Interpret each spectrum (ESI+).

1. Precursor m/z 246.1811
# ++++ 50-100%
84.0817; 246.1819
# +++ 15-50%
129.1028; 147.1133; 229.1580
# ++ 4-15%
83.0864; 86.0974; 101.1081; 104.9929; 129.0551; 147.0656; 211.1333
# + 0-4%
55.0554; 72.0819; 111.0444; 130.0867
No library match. No formula scored well. Fragments with one fitting formula: 147.1133 C6H15N2O2+, 129.1028 C6H13N2O+, 129.0551 C6H9O3+, 101.1081 C5H13N2+, 86.0974 C5H12N+, 84.0817 C5H10N+, 83.0864 C6H11+. Often a marker: 84.0817 (lysine or pipecolate immonium); isomers are possible. Eluted at 13.2 min.

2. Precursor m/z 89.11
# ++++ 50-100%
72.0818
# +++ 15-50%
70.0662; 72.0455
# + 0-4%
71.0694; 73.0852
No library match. No formula scored well. Fragments with one fitting formula: 72.0818 C4H10N+. Eluted at 13.6 min.

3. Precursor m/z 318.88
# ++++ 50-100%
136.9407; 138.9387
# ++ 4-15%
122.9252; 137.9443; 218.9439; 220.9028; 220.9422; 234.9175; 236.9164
Likely inorganic or metal-containing ion. (p = 0.80). Eluted at 14.4 min.

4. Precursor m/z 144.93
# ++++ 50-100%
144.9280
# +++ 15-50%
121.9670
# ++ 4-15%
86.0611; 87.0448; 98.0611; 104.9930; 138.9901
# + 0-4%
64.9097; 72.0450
Likely inorganic or metal-containing ion. A better scan would help confirm this. (p = 0.78). Eluted at 14.9 min.

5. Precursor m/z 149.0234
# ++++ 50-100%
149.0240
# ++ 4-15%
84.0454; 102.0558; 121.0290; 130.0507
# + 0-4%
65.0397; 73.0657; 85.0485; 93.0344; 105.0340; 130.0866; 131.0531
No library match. No formula scored well. Fragments with one fitting formula: 102.0558 C4H8NO2+, 84.0454 C4H6NO+. Often a marker: 84.0454 (glutamate or glutamine fragment); isomers are possible. Eluted at 15.1 min.

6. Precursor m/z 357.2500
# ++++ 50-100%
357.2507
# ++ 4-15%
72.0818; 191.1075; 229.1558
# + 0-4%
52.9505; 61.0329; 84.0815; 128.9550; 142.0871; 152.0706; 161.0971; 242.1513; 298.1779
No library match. No formula scored well. Fragments with one fitting formula: 142.0871 C7H12NO2+, 84.0815 C5H10N+, 72.0818 C4H10N+. Eluted at 16.7 min.

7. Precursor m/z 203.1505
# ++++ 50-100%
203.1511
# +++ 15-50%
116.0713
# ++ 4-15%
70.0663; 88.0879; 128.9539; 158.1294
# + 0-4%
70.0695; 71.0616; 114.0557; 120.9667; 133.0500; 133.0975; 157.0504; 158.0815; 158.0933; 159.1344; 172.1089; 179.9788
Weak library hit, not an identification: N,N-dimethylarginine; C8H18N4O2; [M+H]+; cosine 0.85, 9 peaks. No formula scored well. Fragments with one fitting formula: 158.1294 C7H16N3O+, 133.0975 C5H13N2O2+, 116.0713 C5H10NO2+, 88.0879 C3H10N3+. Eluted at 16.8 min.

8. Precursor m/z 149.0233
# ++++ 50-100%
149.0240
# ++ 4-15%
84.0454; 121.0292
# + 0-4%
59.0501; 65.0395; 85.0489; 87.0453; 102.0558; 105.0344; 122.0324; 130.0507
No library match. No formula scored well. Fragments with one fitting formula: 102.0558 C4H8NO2+, 84.0454 C4H6NO+, 65.0395 C5H5+. Often a marker: 84.0454 (glutamate or glutamine fragment); isomers are possible. Eluted at 17.2 min.

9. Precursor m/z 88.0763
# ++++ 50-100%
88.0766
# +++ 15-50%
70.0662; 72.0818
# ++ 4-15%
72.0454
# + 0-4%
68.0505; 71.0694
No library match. No formula scored well. Fragments with one fitting formula: 72.0818 C4H10N+, 72.0454 C3H6NO+, 70.0662 C4H8N+. Often a marker: 70.0662 (proline immonium); isomers are possible. Eluted at 18.1 min.

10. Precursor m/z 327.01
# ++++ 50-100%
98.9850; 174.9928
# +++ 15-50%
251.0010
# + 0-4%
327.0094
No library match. No formula scored well. Eluted at 19.9 min.

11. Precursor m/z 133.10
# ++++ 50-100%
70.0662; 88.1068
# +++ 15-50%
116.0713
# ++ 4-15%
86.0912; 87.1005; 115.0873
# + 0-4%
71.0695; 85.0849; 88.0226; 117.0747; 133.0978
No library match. No formula scored well. Fragments with one fitting formula: 70.0662 C4H8N+. Often a marker: 70.0662 (proline immonium); isomers are possible. Eluted at 21.1 min.

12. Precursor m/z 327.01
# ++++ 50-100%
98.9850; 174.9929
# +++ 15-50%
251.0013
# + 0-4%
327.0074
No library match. No formula scored well. Eluted at 22.0 min.

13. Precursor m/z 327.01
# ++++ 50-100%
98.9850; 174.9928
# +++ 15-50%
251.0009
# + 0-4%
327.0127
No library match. No formula scored well. Eluted at 22.5 min.

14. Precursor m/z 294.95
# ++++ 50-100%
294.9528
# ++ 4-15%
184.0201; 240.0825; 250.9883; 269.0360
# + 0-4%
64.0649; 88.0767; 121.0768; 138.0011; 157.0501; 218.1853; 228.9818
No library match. No formula scored well. Fragments with one fitting formula: 88.0767 C4H10NO+. Eluted at 25.4 min.

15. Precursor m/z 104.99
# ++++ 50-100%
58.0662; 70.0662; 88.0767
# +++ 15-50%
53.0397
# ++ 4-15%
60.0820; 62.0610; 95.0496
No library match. No formula scored well. Eluted at 25.6 min.

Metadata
Organism or sample type: Avena barbata
Instrument: Q Exactive
Preparation in this study: Root exudates extracted with methanol; LC-MS/MS on Q Exactive in positive ionization mode.
Run details: method: positive mode, MS/MS, Q Exactive; material: root exudate; time: 6 weeks; setting: hydroponic culture; extract: methanol
Project: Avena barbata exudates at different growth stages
